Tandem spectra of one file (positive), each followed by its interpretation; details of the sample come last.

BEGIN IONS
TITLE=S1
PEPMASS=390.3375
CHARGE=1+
57.0705 10 C4H9+
71.0859 10 C5H11+
81.0702 28 C6H9+
83.0858 3
85.0650 15 C5H9O+
91.0543 5 C7H7+
93.0701 23 C7H9+
95.0857 22 C7H11+
105.0701 25 C8H9+
107.0857 25 C8H11+
109.1013 21 C8H13+
111.0806 6 C7H11O+
113.0963 8 C7H13O+
119.0859 15 C9H11+
121.1014 24 C9H13+
123.1172 14 C9H15+
131.0859 5 C10H11+
133.1016 15 C10H13+
135.1170 12 C10H15+
145.1017 12 C11H13+
147.1171 14 C11H15+
149.0236 100
149.1328 10 C11H17+
159.1170 10 C12H15+
161.1331 12 C12H17+
162.1357 4
163.1487 17 C12H19+
167.0344 9
173.1325 6 C13H17+
175.1485 10 C13H19+
184.8892 6
185.8893 10
189.1639 4 C14H21+
195.1226 3
203.1796 5 C15H23+ (loss of C10H21NO2)
229.1948 4
END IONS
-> Best ion formula, uncertain: C25H44NO2+. A better scan would help confirm this. Estimated probability 0.84. Elutes at 6.8 min.

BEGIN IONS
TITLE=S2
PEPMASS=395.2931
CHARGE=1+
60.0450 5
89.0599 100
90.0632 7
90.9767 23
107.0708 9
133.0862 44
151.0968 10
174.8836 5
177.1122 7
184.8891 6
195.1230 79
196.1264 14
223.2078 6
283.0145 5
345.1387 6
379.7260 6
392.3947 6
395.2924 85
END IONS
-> Best ion formula, uncertain: C25H40NaO2+. This ion alone may not settle the call. Elutes at 6.8 min.

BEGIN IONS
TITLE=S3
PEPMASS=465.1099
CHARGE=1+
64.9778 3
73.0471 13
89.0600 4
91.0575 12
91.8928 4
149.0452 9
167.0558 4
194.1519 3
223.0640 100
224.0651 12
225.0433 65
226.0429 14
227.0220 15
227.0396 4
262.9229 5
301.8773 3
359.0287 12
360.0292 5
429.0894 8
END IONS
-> Reads as siloxane background ion. Estimated probability 0.95. Elutes at 5.5 min.

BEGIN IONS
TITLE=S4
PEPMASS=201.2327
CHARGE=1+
58.0657 7 C3H8N+ (loss of C9H21N)
73.0288 4
86.0967 3
98.0965 4
100.0759 5
101.0599 15
118.0862 3
128.1436 100 C8H18N+ (loss of C4H11N)
129.1470 5
144.1022 20
159.1133 5
173.0793 6
END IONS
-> Likely formula C12H28N2 ([M+H]+, ion C12H29N2+). Estimated probability 0.85. Elutes at 8.2 min.

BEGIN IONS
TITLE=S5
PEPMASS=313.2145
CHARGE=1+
57.0704 4
90.9767 4
91.0543 6 C7H7+
105.0336 13 C7H5O+
149.0237 5
149.0600 100 C9H9O2+ (loss of C10H21Na)
268.0970 4
313.2144 33 precursor
END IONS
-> Likely formula C19H30O2 ([M+Na]+, ion C19H30NaO2+). This ion alone may not settle the call. Estimated probability 0.70. Elutes at 5.7 min.

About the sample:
Mass spectrometer: Q Exactive
Run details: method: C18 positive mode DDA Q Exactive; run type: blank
Study: Maternal Infant Mouse Antibiotics
Keywords: antibiotics, milk
